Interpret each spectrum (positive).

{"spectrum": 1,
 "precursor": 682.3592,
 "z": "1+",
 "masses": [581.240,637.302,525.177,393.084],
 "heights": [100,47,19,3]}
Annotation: Ranked ion formulas (unconfirmed): C31H56NO15+ (score 0.63, explains 100%). Under C31H56NO15+: fragments: 637.302 C29H49O15+, 581.240 C25H41O15+, 525.177 C21H33O15+. Mass differences fit C2H7N to 637.302. RT 20.0 min.

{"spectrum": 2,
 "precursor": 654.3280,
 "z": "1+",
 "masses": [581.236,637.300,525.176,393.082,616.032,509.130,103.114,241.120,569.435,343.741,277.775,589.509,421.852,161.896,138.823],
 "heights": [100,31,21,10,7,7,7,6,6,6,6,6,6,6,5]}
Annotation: Ion formula probably C33H54NO8P2+. This spectrum alone may not be enough to confirm it. Much of the strong signal is not assigned to this ion. RT 20.0 min.

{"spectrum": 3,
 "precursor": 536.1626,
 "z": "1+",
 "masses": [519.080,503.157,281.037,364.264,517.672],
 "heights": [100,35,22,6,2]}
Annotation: Likely siloxane background ion. A better scan would help confirm this. RT 20.2 min.

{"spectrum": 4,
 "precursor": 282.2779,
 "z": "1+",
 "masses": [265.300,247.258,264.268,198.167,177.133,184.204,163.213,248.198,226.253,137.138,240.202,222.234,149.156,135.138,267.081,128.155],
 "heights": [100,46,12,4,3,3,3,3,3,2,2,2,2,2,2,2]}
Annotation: Ion formula C18H36NO+; adduct and structure open. A better scan would help confirm this. Much of the strong signal is not assigned to this ion. RT 20.6 min.

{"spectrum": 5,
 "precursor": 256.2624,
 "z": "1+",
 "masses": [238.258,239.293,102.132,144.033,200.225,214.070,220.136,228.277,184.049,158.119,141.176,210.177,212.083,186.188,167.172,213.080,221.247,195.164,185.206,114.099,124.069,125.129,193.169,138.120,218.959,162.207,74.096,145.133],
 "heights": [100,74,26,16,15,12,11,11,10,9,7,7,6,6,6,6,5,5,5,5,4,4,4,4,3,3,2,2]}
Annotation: Ion formula probably C16H34NO+. A better scan would help confirm this. Much of the strong signal is not assigned to this ion. RT 20.5 min.

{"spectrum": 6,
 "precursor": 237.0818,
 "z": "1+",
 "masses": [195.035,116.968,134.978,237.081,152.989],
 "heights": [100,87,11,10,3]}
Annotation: Reads as calcium adduct ion (CaC8H21O3S+). RT 20.0 min.

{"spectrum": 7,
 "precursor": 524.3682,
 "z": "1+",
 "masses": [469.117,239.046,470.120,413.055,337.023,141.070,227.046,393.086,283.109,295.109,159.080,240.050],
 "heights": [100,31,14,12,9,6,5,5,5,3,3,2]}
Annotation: Ion formula C26H55NO7P+; adduct and structure open. Much of the strong signal is not assigned to this ion. RT 19.9 min.

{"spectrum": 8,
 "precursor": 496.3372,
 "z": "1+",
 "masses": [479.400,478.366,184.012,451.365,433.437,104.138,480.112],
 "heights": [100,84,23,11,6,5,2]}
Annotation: Ion formula probably C24H51NO7P+. Much of the strong signal is not assigned to this ion. RT 20.8 min.

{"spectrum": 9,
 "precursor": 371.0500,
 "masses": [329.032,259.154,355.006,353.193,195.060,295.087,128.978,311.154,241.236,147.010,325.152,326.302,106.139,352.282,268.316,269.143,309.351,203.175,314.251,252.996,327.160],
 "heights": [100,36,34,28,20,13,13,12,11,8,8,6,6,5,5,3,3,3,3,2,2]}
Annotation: Likely metal adduct ion. A better scan would help confirm this. RT 20.2 min.

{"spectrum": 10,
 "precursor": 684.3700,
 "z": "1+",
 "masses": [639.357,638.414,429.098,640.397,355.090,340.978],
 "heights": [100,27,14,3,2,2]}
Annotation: Likely siloxane background ion. A better scan would help confirm this. RT 19.5 min.

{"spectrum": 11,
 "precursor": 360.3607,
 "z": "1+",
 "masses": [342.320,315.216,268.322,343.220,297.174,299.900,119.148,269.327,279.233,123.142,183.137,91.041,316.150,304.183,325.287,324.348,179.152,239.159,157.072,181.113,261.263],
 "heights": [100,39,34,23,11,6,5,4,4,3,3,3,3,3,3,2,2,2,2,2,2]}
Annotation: Ion formula probably C25H46N+. Much of the strong signal is not assigned to this ion. RT 20.9 min.

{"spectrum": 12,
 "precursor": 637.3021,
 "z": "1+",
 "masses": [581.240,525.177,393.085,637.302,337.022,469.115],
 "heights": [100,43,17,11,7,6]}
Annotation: Ranked ion formulas (unconfirmed): C29H49O15+ (score 0.70, explains 92%). The first would be C29H48O15 as [M+H]+. Under C29H49O15+: main product ions: 581.240 C25H41O15+, 525.177 C21H33O15+, 469.115 C17H25O15+, 393.085 C11H21O15+, 337.022 C7H13O15+. Mass differences fit C4H8 to 581.240. RT 20.0 min.

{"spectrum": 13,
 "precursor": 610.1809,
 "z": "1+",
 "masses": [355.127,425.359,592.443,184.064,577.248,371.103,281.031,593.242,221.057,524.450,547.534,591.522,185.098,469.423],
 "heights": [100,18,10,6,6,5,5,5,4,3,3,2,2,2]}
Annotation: Likely siloxane background ion. A better scan would help confirm this. RT 20.7 min.

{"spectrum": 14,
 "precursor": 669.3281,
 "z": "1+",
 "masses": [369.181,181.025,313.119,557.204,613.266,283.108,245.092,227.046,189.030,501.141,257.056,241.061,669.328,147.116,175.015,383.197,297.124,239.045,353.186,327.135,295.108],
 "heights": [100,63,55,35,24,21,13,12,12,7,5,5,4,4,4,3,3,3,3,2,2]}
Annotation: Ranked ion formulas (unconfirmed): C41H46N2NaO5+ (score 0.12, explains 100%). Mass differences fit C4H8 to 613.266. RT 20.5 min.

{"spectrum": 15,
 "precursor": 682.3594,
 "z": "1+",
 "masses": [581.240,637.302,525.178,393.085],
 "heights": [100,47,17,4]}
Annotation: Ranked ion formulas (unconfirmed): C31H56NO15+ (score 0.64, explains 100%). Under C31H56NO15+: fragments: 637.302 C29H49O15+, 581.240 C25H41O15+, 525.178 C21H33O15+. Mass differences fit C2H7N to 637.302. RT 19.1 min.

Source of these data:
Source: Mus musculus
Mass spectrometer: LTQ Orbitrap Velos
Run details: method: lipidomics LC-MS/MS positive mode, LTQ Orbitrap Velos; material: lung; treatment: mock infection (PBS); time: 1 days
Title: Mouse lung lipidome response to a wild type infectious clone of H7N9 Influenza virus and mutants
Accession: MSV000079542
